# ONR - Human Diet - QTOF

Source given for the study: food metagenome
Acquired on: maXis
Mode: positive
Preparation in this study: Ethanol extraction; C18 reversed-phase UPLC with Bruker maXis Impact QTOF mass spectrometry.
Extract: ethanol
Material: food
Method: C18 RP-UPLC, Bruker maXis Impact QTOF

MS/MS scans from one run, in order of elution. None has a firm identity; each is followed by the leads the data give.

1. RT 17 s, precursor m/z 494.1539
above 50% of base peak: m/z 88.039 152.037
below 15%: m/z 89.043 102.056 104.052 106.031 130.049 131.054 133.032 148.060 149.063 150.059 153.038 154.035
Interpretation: By mass alone: 130.049 C5H8NO3+, 88.039 C3H6NO2+.

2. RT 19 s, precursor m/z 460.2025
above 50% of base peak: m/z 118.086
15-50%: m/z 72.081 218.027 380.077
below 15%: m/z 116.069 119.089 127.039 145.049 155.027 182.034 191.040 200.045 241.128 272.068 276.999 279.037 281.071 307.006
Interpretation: By mass alone: 127.039 C6H7O3+, 118.086 C5H12NO2+, 72.081 C4H10N+.

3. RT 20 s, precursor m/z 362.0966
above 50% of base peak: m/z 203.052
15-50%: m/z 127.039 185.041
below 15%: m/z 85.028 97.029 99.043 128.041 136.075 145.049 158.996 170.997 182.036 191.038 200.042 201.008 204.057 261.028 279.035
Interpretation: By mass alone: 127.039 C6H7O3+, 85.028 C4H5O2+.

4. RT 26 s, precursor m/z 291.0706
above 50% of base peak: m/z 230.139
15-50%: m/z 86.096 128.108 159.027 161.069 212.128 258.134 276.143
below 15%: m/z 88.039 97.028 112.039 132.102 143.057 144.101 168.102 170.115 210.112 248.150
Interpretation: Composition C10H12N4NaO5+; not identified further. Much of the strong signal is not assigned to this ion.

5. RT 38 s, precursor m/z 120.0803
above 50% of base peak: m/z 103.054 [C8H7+ (loss of NH3)]
15-50%: m/z 77.038 [C6H5+ (loss of C2H5N)] 91.055 [C7H7+ (loss of CH3N)] 120.079 [C8H10N+ precursor]
below 15%: m/z 78.040 92.055 93.067 95.050 104.058 105.042 118.064
Interpretation: Composition C8H10N+; not identified further. A better scan would help confirm this.

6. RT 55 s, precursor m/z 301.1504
above 50% of base peak: m/z 140.082 [C6H10N3O+]
15-50%: m/z 164.083 [C10H12O2+•]
below 15%: m/z 96.046 97.076 [C5H9N2+] 111.055 [C5H7N2O+] 123.054 [C6H7N2O+] 127.999 136.061 [C4H10NO4+] 138.066 [C6H8N3O+] 141.064 141.086 184.070 200.057 208.070 [C9H10N3O3+ (loss of C3H11NO2)] 211.121 212.916
Interpretation: Best ion formula, uncertain: C12H21N4O5+.

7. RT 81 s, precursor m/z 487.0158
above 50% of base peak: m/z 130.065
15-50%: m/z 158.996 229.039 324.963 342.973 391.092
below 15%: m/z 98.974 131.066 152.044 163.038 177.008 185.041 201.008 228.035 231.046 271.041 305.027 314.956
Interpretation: Losses from the precursor: C6H10O5 to 324.963. By mass alone: 152.044 C6H6N3O2+, 130.065 C9H8N+. Often a marker: 130.065 (indole methylene); isomers are possible.

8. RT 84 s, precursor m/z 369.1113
above 50% of base peak: m/z 130.065 [C9H8N+ indolylmethyl (quinolinium)]
15-50%: m/z 173.029 [C10H7NS+•] 174.036 [C10H8NS+] 207.058 [C10H11N2OS+]
below 15%: m/z 103.054 118.066 [C8H8N+] 131.068 132.074 146.059 [C9H8NO+] 149.030 155.059 156.066 162.037 [C9H8NS+] 188.072 [C8H14NO2S+] 189.049 [C6H9N2O5+] 190.055 [C10H10N2S+•] 208.061 332.113
Interpretation: [M+H]+ of C16H20N2O6S, probably 3-Indolylmethyldesulfoglucosinolate, OCC1OC(SC(Cc2c[nH]c3ccccc23)=NO)C(O)C(O)C1O.
Chance of each structure for C16H20N2O6S [M+H]+: 3-Indolylmethyldesulfoglucosinolate, OCC1OC(SC(Cc2c[nH]c3ccccc23)=NO)C(O)C(O)C1O, p=0.75; none of these, p=0.25

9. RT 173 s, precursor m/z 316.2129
above 50% of base peak: m/z 216.123 [C10H18NO4+]
15-50%: m/z 115.039 [C5H7O3+] 159.064 [C7H11O4+] 176.092 [C7H14NO4+]
below 15%: m/z 84.080 [C5H10N+] 99.044 [C5H7O2+] 102.090 [C5H12NO+] 152.986 217.128 316.212 [C16H30NO5+ precursor]
Interpretation: [M+H]+ of C16H29NO5; best candidate, uncertain: COC(=O)CCC(=O)OCCN1C(C)(C)CC(O)CC1(C)C.
Chance of each structure for C16H29NO5 [M+H]+: COC(=O)CCC(=O)OCCN1C(C)(C)CC(O)CC1(C)C, p=0.64; C=C(CC(=O)OC)OOCCN1C(C)(C)CC(O)CC1(C)C, p=0.06; COC(=O)CCC(=O)OCCN1C(C)(C)CCC(O)C1(C)C, p=0.03; none of these, p=0.27

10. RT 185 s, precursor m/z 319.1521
above 50% of base peak: m/z 144.044 [C9H6NO+] 277.130
15-50%: m/z 175.118 [C6H15N4O2+] 231.075 [C12H11N2O3+ (loss of C2H8N4)] 259.118 [C13H15N4O2+ (loss of CH4N2O)] 278.134 284.114 [C14H14N5O2+ (loss of H2O + NH3)] 302.124 [C14H16N5O3+ (loss of NH3)]
below 15%: m/z 116.070 [C5H10NO2+] 132.045 [C8H6NO+] 145.047 150.054 [C8H8NO2+] 158.092 [C6H12N3O2+] 232.078 233.139 [C12H17N4O+ (loss of C2H2N2O2)] 260.116 303.130 319.151 [C14H19N6O3+ precursor]
Interpretation: Best ion formula, uncertain: C14H19N6O3+. A better scan would help confirm this.

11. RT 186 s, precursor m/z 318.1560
above 50% of base peak: m/z 144.044 [C9H6NO+]
15-50%: m/z 175.118 [C6H15N4O2+]
below 15%: m/z 114.103 116.070 [C5H10NO2+] 130.096 145.047 158.092 [C6H12N3O2+] 231.077 [C12H11N2O3+ (loss of C3H9N3)] 259.115 277.129 [C13H17N4O3+ (loss of C2H3N)] 278.134 284.114 302.125 318.156 [C15H20N5O3+ precursor]
Interpretation: [M+H]+ of C15H19N5O3; best candidate, uncertain: N-(1H-indolyl-3-carbonyl)-arginine (2), N=C(N)NCCCC(NC(=O)c1c[nH]c2ccccc12)C(=O)O.
Chance of each structure for C15H19N5O3 [M+H]+: N-(1H-indolyl-3-carbonyl)-arginine (2), N=C(N)NCCCC(NC(=O)c1c[nH]c2ccccc12)C(=O)O, p=0.53; none of these, p=0.47

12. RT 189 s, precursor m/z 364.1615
above 50% of base peak: m/z 190.050 [C10H8NO3+]
15-50%: m/z 86.071 [C3H8N3+] 87.079 159.031 [C9H5NO2+•] 175.025 193.037
below 15%: m/z 73.063 112.088 160.038 [C9H6NO2+] 160.074 [C10H10NO+] 163.040 185.039 191.052 194.040 201.099 227.115 289.152 364.161 [C16H22N5O5+ precursor]
Interpretation: Best ion formula, uncertain: C16H22N5O5+.

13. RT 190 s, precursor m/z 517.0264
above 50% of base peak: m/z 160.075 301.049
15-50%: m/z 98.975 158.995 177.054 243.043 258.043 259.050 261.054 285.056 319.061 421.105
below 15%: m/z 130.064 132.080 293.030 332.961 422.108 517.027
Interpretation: By mass alone: 132.080 C9H10N+, 130.064 C9H8N+.

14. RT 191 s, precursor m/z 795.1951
above 50% of base peak: m/z 795.197 [C33H40NaO21+ precursor]
15-50%: m/z 633.143
below 15%: m/z 127.038 145.049 [C6H9O4+] 185.044 [C8H9O5+] 287.052 [C13H12NaO6+] 347.092 449.109 [C12H26NaO16+] 471.091 [C23H19O11+] 472.092 487.058 505.062 549.114 630.133 634.145 635.147 649.104
Interpretation: Tentatively Kaempferol 3,7,4'-O-triglucoside, O=c1c(OC2OC(CO)C(O)C(O)C2O)c(-c2ccc(OC3OC(CO)C(O)C(O)C3O)cc2)oc2cc(OC3OC(CO)C(O)C(O)C3O)cc(O)c12 or a related isomer (C33H40O21, [M+Na]+). Likely class: Flavonoids.

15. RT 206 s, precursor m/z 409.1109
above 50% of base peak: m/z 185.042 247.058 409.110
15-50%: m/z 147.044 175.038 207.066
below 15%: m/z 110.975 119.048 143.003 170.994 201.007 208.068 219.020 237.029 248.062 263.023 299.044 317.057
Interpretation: Composition C17H22NaO10+; not identified further. A better scan would help confirm this.
